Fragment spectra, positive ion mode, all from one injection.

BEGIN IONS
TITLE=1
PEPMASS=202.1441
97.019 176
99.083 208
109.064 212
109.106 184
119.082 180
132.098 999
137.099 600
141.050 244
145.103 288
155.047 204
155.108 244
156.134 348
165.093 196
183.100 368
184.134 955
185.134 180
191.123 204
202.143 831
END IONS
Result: Composition C10H20NO3+; not identified further. This scan alone may not settle the call. Much of the strong signal is not assigned to this ion. RT 196 s.

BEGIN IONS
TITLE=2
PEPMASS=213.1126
105.035 56 C7H5O+
106.041 135
107.088 83
115.044 71
121.101 266 C9H13+ (C2H4O4 lost)
129.057 62
131.086 101 C10H11+ (CH6O4 lost)
149.064 115
149.091 83
150.066 259
167.106 723 C10H15O2+ (CH2O2 lost)
177.092 73 C11H13O2+ (2 H2O lost)
185.122 85
195.102 556 C11H15O3+ (H2O lost)
195.143 49
196.116 61
196.135 49
213.112 999 C11H17O4+ precursor
END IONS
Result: Ion C11H17O4+, likely [M+H]+ of C11H16O4; structure open. This scan alone may not settle the call. Confidence 0.74. RT 200 s.

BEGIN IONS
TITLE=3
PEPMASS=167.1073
81.071 37 C6H9+ (C4H6O2 lost)
95.088 38
99.080 29 C6H11O+ (C4H4O lost)
100.066 43
105.020 37
107.086 89 C8H11+ (C2H4O2 lost)
112.086 29
119.086 33 C9H11+ (CH4O2 lost)
120.094 27
121.102 335 C9H13+ (CH2O2 lost)
123.084 57
131.089 93
132.087 30
139.120 48
149.096 108 C10H13O+ (H2O lost)
150.094 33
155.109 27
167.107 999 C10H15O2+ precursor
END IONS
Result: Ion C10H15O2+, likely [M+H]+ of C10H14O2; structure open. Confidence 0.83. RT 201 s.
Possible structures for C10H14O2 [M+H]+ (probability): 0.29 Nepetalactone, CC1=COC(=O)C2C(C)CCC12; 0.07 C=C(C)C1CC(=O)C2(C)OC2C1; 0.06 11-oxatricyclo[4.3.2.01,5]undecan-10-one, O=C1OC2CCCC13CCCC23; 0.58 not listed

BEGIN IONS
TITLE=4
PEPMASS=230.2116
97.102 92 C7H13+
107.087 20 C8H11+
114.055 19
114.128 21 C7H16N+
125.097 99 C8H13O+
153.091 40
170.143 26
170.190 348 C11H24N+ (C2H4O2 lost)
171.105 60
171.196 30
185.117 24
189.076 22
189.110 156
209.120 20
211.116 21
211.162 22
212.165 54
230.212 999 C13H28NO2+ precursor
END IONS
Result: Best ion formula, uncertain: C13H28NO2+. Confidence 0.57. RT 208 s.

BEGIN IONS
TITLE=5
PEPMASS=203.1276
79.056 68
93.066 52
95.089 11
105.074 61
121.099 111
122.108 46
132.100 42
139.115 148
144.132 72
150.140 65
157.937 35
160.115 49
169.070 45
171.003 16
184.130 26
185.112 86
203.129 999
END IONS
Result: Ion C10H19O4+, likely [M+H]+ of C10H18O4; structure open. RT 211 s.

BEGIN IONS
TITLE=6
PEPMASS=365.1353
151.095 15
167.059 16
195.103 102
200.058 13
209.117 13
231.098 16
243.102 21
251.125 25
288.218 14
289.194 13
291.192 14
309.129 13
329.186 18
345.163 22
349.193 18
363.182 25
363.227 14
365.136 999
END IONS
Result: Composition C20H22NaO5+; not identified further. This ion alone may not settle the call. RT 203 s.

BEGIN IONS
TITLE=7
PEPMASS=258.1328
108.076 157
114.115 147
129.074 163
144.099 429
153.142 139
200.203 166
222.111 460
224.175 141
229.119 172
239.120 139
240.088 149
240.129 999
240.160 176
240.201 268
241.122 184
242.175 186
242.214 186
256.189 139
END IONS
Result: Mass differences fit 2 H2O to 222.111. RT 206 s.

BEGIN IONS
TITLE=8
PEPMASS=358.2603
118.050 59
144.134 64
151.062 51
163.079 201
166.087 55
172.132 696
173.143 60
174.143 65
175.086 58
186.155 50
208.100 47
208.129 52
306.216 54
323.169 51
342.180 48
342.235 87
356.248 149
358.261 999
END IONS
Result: By mass alone: 118.050 C4H8NO3+. RT 206 s.

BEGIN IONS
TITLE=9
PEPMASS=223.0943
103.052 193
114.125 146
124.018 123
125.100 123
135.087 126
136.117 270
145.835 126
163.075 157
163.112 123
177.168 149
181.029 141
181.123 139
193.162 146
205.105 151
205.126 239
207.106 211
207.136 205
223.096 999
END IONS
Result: Best ion formula, uncertain: C12H15O4+. This scan alone may not settle the call. RT 204 s.

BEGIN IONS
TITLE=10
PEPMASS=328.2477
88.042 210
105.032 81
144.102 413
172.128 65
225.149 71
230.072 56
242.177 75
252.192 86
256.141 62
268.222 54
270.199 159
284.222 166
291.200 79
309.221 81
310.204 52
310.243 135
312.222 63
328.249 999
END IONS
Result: Best ion formula, uncertain: C18H34NO4+. RT 195 s.

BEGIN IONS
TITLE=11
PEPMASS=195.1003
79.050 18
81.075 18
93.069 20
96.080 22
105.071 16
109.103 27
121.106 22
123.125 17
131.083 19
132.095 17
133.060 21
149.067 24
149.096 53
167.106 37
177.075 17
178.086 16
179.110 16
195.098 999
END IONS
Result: Mass differences fit CO to 167.106, CH2O2 to 149.096. By mass alone: 109.103 C8H13+. RT 193 s.

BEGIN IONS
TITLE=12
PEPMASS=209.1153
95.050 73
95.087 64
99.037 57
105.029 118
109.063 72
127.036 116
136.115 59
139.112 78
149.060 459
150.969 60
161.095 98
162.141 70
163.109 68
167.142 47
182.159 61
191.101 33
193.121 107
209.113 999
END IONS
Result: Ranked ion formulas (unconfirmed): C12H17O3+, score 0.82. Top candidate: [M+H]+ of C12H16O3. Under C12H17O3+: fragment formulas: 161.095 C11H13O+, 149.060 C9H9O2+, 139.112 C9H15O+, 95.087 C7H11+, 95.050 C6H7O+. RT 213 s.

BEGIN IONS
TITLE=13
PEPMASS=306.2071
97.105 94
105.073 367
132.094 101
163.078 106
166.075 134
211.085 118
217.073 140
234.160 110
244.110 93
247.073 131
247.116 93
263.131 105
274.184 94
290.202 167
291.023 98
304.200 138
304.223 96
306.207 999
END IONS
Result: Best ion formula, uncertain: C18H28NO3+. This scan alone may not settle the call. RT 203 s.

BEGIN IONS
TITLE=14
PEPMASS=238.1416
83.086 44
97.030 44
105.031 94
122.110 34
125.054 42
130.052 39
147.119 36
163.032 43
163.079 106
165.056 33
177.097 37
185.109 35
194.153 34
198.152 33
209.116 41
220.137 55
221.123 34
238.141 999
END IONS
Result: Composition C11H21NNaO3+; not identified further. This ion alone may not settle the call. RT 194 s.

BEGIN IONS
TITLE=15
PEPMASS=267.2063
112.075 40 C6H10NO+
113.047 35
133.107 36
139.091 40
149.097 36 C10H13O+
165.139 276 C10H17N2+
171.105 54
193.132 52 C11H17N2O+ (C4H10O lost)
195.159 41
221.201 303 C14H25N2+ (CH2O2 lost)
222.199 45
231.141 50
234.079 34
245.054 40
248.102 35
249.133 54
250.072 36
267.206 999 C15H27N2O2+ precursor
END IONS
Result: Best ion formula, uncertain: C15H27N2O2+. Confidence 0.54. RT 216 s.

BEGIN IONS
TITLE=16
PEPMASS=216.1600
97.101 47 C7H13+
100.077 733 C5H10NO+
101.062 36
101.080 57
107.087 44 C8H11+
115.051 35
118.079 72
153.090 76 C9H13O2+ (C2H9NO lost)
170.128 78
170.153 199 C10H20NO+ (CH2O2 lost)
179.106 60
180.143 42
197.121 64
198.087 41
198.149 815 C11H20NO2+ (H2O lost)
199.136 59
200.149 32
216.159 999 C11H22NO3+ precursor
END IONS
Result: Ion C11H22NO3+, likely [M+H]+ of C11H21NO3; structure open. Confidence 0.82. RT 193 s.

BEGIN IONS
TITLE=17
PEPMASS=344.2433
154.122 132 C9H16NO+
163.077 98 C10H11O2+
172.133 999 C9H18NO2+
173.137 76
344.243 834 C18H34NO5+ precursor
END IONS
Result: Best ion formula, uncertain: C18H34NO5+. Confidence 0.62. RT 191 s.

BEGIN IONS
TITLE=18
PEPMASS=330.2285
149.062 73
166.119 16
172.138 23
182.156 17 C11H20NO+
184.124 18
196.135 124 C11H18NO2+
214.143 131 C11H20NO3+
215.145 19
252.198 78 C15H26NO2+ (C2H6O3 lost)
253.199 17
266.211 34 C16H28NO2+ (CH2O2 + H2O lost)
270.206 247 C15H28NO3+ (C2H4O2 lost)
271.204 56
272.225 19 C15H30NO3+ (C2H2O2 lost)
294.212 32
312.220 35 C17H30NO4+ (H2O lost)
328.249 74
330.227 999 C17H32NO5+ precursor
END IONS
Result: Best ion formula, uncertain: C17H32NO5+. Confidence 0.59. RT 198 s.

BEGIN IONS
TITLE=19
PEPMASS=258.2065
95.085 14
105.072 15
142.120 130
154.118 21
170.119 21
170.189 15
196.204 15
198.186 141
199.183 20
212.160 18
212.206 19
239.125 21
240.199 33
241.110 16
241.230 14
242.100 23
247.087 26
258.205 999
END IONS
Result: Best ion formula, uncertain: C14H28NO3+. RT 214 s.

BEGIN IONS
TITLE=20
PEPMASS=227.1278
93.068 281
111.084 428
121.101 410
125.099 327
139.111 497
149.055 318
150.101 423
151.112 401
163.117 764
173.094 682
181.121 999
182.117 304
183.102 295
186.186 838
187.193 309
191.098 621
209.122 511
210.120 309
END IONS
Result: No confident match or formula. RT 192 s.

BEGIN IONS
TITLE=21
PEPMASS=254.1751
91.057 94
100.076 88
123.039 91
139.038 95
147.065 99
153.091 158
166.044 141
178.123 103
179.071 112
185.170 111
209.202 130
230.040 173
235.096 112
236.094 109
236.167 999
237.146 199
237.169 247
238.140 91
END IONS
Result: Mass differences fit H2O to 236.167. Ranked ion formulas (unconfirmed): C14H24NO3+, score 0.77. Top candidate: [M+H]+ of C14H23NO3. Under C14H24NO3+: main product ions: 237.146 C14H21O3+, 236.167 C14H22NO2+, 178.123 C11H16NO+, 153.091 C9H13O2+, 139.038 C7H7O3+, 100.076 C5H10NO+. RT 203 s.

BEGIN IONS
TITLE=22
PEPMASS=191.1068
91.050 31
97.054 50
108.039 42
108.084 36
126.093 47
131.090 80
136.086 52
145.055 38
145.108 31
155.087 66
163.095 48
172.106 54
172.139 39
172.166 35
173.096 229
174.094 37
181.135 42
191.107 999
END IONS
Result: Best ion formula, uncertain: C12H15O2+. RT 191 s.

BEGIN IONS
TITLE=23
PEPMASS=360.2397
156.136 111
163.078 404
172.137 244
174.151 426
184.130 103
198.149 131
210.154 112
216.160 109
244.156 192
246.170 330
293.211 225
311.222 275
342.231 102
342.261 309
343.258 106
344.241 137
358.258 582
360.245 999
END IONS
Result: Mass differences fit H2O to 342.231. By mass alone: 174.151 C9H20NO2+. RT 215 s.

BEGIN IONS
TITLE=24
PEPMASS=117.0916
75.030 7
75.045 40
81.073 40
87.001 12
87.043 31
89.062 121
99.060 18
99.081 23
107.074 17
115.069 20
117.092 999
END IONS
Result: Composition C6H13O2+; not identified further. This scan alone may not settle the call. RT 206 s.

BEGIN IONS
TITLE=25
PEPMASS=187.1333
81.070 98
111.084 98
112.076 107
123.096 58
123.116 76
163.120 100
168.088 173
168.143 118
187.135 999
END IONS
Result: Best ion formula, uncertain: C10H19O3+. RT 213 s.

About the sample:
Organism: Homo sapiens
Instrument: maXis
Sample: extract: 80% methanol; clinical group: deceased; treatment: decomposition of donor body outdoors; material: skin swab; method: reverse phase C18, positive ESI, maXis II
Project: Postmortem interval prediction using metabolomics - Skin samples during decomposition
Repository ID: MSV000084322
